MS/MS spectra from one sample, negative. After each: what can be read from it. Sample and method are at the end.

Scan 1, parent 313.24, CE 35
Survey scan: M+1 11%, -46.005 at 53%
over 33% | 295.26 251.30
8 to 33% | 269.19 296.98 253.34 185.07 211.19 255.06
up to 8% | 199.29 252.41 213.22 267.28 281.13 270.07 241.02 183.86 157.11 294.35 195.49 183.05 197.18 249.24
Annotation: Best ion formula, uncertain: C18H33O4-. This spectrum alone may not be enough to confirm it. It comes off at 93.4 min.

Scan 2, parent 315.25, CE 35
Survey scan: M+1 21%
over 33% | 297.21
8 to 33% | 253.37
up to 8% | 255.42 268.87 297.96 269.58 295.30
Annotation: Best ion formula, uncertain: C18H35O4-. This spectrum alone may not be enough to confirm it. It comes off at 94.0 min.

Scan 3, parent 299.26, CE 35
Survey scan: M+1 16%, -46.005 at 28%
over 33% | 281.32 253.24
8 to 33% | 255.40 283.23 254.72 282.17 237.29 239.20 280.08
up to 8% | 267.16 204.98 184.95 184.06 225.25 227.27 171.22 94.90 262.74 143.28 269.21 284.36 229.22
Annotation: Best ion formula, uncertain: C18H35O3-. This spectrum alone may not be enough to confirm it. It comes off at 93.2 min.

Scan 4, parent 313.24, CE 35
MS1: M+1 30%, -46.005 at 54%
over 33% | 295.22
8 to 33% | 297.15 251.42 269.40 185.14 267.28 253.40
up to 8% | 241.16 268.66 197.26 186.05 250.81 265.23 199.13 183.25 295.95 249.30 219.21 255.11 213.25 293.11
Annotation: Best ion formula, uncertain: C18H33O4-. This spectrum alone may not be enough to confirm it. It comes off at 93.5 min.

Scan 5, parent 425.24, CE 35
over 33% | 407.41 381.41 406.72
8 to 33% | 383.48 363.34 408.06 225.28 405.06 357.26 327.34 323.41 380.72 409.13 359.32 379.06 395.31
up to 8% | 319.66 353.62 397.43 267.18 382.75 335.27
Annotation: Best ion formula, uncertain: C20H33N4O6-. This spectrum alone may not be enough to confirm it. The spectrum may be mixed. It comes off at 93.0 min.

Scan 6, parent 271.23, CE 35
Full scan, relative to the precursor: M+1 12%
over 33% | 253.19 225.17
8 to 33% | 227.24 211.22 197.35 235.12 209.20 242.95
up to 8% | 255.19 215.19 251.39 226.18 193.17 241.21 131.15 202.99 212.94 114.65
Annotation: Best ion formula, uncertain: C16H31O3-. This spectrum alone may not be enough to confirm it. It comes off at 93.8 min.

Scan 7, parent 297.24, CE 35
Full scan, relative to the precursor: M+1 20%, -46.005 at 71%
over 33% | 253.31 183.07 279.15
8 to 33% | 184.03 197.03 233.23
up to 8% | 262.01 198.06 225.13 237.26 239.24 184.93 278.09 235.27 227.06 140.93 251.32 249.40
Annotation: Best ion formula, uncertain: C18H33O3-. This spectrum alone may not be enough to confirm it. It comes off at 93.2 min.

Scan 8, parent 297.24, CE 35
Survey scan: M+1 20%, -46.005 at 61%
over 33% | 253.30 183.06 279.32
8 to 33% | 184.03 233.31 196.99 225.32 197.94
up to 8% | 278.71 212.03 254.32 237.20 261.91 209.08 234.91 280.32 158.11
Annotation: Best ion formula, uncertain: C18H33O3-. This spectrum alone may not be enough to confirm it. It comes off at 93.3 min.

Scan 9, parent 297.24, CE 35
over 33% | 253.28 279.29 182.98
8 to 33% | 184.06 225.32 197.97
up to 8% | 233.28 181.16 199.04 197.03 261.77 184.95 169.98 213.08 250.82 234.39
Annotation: Best ion formula, uncertain: C18H33O3-. This spectrum alone may not be enough to confirm it. The spectrum may be mixed. It comes off at 94.1 min.

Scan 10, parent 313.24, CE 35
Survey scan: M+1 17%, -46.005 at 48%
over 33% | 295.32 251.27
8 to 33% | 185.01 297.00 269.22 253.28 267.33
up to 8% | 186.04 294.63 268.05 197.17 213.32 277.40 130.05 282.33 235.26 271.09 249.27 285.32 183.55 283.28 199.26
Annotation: Best ion formula, uncertain: C18H33O4-. This spectrum alone may not be enough to confirm it. It comes off at 92.9 min.

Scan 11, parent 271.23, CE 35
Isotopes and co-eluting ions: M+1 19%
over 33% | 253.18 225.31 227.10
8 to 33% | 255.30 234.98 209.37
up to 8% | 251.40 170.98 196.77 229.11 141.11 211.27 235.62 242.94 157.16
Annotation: Best ion formula, uncertain: C16H31O3-. This spectrum alone may not be enough to confirm it. It comes off at 93.9 min.

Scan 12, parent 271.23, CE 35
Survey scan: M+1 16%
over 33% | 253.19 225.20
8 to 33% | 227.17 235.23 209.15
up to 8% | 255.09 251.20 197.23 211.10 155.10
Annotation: Best ion formula, uncertain: C16H31O3-. This spectrum alone may not be enough to confirm it. It comes off at 93.0 min.

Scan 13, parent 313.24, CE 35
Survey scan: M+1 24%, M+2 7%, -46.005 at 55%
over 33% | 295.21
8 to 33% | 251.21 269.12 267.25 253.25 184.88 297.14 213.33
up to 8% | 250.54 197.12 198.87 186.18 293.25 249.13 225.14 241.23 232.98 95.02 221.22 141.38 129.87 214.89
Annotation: Best ion formula, uncertain: C18H33O4-. This spectrum alone may not be enough to confirm it. It comes off at 93.0 min.

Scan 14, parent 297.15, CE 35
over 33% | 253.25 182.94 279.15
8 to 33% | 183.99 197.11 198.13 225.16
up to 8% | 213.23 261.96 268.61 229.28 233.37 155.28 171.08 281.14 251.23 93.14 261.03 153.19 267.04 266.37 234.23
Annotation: Best ion formula, uncertain: C16H25O3S-. This spectrum alone may not be enough to confirm it. The spectrum may be mixed. It comes off at 93.1 min.

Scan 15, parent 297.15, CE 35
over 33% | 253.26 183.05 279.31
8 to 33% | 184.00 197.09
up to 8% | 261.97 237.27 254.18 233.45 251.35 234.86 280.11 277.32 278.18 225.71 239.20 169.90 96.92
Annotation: Best ion formula, uncertain: C16H25O3S-. This spectrum alone may not be enough to confirm it. The spectrum may be mixed. It comes off at 93.0 min.

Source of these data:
MS platform: LTQ-FT (Thermo Fisher Scientific)
Sample metadata: blank injection
Study: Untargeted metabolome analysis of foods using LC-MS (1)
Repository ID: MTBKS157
